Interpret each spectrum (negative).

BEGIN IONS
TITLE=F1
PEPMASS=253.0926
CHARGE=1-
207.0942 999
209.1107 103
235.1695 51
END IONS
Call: Best ion formula, uncertain: C9H17O8-. This scan alone may not settle the call. Some main peaks are unassigned, so the spectrum may be mixed. It comes off at 20.3 min. CE 35.

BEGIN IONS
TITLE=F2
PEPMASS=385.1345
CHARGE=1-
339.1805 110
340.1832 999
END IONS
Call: Best ion formula, uncertain: C14H25O12-. This scan alone may not settle the call. Some main peaks are unassigned, so the spectrum may be mixed. It comes off at 20.3 min. CE 35.

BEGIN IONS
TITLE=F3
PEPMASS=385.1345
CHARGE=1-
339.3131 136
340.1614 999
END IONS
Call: Ion formula C14H25O12-; adduct and structure open. Another ion of the same compound would help confirm this. Some main peaks are unassigned, so the spectrum may be mixed. It comes off at 20.4 min. CE 35.

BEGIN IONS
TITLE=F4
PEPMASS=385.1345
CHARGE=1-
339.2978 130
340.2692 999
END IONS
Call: Ion formula C14H25O12-; adduct and structure open. Another ion of the same compound would help confirm this. Some main peaks are unassigned, so the spectrum may be mixed. It comes off at 20.4 min. CE 35.

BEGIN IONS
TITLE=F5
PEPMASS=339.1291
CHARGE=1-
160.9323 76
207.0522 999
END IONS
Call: Ion formula C13H23O10-; adduct and structure open. This scan alone may not settle the call. It comes off at 20.4 min. CE 35.

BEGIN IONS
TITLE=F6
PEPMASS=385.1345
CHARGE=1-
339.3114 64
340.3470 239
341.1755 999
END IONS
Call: Best ion formula, uncertain: C14H25O12-. Another ion of the same compound would help confirm this. Some main peaks are unassigned, so the spectrum may be mixed. It comes off at 20.6 min. CE 35.

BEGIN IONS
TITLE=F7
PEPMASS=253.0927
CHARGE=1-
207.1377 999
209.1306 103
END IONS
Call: Best ion formula, uncertain: C9H17O8-. Some main peaks are unassigned, so the spectrum may be mixed. It comes off at 20.8 min. CE 35.

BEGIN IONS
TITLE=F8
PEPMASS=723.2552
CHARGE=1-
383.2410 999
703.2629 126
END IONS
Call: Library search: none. Formula candidates: C40H39N2O11-, score 0.28. It comes off at 20.8 min. CE 35.

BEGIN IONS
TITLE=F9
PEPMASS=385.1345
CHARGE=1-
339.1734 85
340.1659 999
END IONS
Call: Best ion formula, uncertain: C14H25O12-. Another ion of the same compound would help confirm this. Some main peaks are unassigned, so the spectrum may be mixed. It comes off at 20.9 min. CE 35.

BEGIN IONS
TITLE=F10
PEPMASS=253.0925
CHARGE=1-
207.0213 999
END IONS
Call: Best ion formula, uncertain: C9H17O8-. This scan alone may not settle the call. Some main peaks are unassigned, so the spectrum may be mixed. It comes off at 21.4 min. CE 35.

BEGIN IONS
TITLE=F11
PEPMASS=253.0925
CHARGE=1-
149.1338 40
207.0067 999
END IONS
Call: Best ion formula, uncertain: C9H17O8-. This scan alone may not settle the call. Some main peaks are unassigned, so the spectrum may be mixed. It comes off at 21.5 min. CE 35.

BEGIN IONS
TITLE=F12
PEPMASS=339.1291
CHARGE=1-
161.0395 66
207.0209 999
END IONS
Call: Ion formula C13H23O10-; adduct and structure open. This scan alone may not settle the call. Some main peaks are unassigned, so the spectrum may be mixed. It comes off at 21.5 min. CE 35.

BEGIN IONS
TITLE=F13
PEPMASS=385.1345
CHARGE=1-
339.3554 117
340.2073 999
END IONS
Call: Ion formula C14H25O12-; adduct and structure open. Another ion of the same compound would help confirm this. Some main peaks are unassigned, so the spectrum may be mixed. It comes off at 21.5 min. CE 35.

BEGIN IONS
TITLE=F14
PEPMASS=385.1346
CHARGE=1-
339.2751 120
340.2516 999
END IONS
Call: Ion formula C14H25O12-; adduct and structure open. Another ion of the same compound would help confirm this. Some main peaks are unassigned, so the spectrum may be mixed. It comes off at 21.6 min. CE 35.

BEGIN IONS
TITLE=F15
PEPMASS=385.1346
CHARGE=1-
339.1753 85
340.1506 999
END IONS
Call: Ion formula C14H25O12-; adduct and structure open. Another ion of the same compound would help confirm this. Some main peaks are unassigned, so the spectrum may be mixed. It comes off at 21.6 min. CE 35.

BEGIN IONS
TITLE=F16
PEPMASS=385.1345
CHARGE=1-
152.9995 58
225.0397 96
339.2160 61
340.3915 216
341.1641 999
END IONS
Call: Ion formula C14H25O12-; adduct and structure open. Another ion of the same compound would help confirm this. Some main peaks are unassigned, so the spectrum may be mixed. It comes off at 21.7 min. CE 35.

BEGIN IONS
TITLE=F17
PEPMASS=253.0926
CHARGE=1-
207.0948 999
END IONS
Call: Best ion formula, uncertain: C9H17O8-. This scan alone may not settle the call. Some main peaks are unassigned, so the spectrum may be mixed. It comes off at 22.1 min. CE 35.

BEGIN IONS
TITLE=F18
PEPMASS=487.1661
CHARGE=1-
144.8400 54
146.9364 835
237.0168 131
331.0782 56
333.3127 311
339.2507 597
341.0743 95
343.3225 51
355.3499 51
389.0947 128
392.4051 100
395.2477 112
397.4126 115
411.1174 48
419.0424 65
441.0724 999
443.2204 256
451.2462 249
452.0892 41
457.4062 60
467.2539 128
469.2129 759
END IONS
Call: Best ion formula, uncertain: C18H31O15-. This scan alone may not settle the call. Some main peaks are unassigned, so the spectrum may be mixed. It comes off at 22.1 min. CE 35.

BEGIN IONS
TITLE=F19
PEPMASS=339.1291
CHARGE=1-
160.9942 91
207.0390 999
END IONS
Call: Ion formula C13H23O10-; adduct and structure open. This scan alone may not settle the call. Some main peaks are unassigned, so the spectrum may be mixed. It comes off at 22.1 min. CE 35.

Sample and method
Listed for the study as a whole: Petroselinum crispum, blank sample
Mass spectrometer: LTQ-FT (Thermo Fisher Scientific)
Sample: tissue: shoot; organism: Petroselinum crispum; cultivar: Paramount; treatment: cultivation shelf grown, 15N labeled
Data set: LC-MS analysis of parsley
